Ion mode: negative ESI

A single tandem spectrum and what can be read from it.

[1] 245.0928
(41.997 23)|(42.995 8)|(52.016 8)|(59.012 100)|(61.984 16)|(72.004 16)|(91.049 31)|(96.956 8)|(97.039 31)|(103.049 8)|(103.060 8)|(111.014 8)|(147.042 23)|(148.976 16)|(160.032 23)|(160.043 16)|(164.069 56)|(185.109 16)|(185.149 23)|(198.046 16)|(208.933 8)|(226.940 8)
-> Fragments with one fitting formula: 103.049 C3H7N2O2-, 59.012 C2H3O2-. Ranked ion formulas (unconfirmed): C13H13N2O3- (36% of fragment height). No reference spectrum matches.
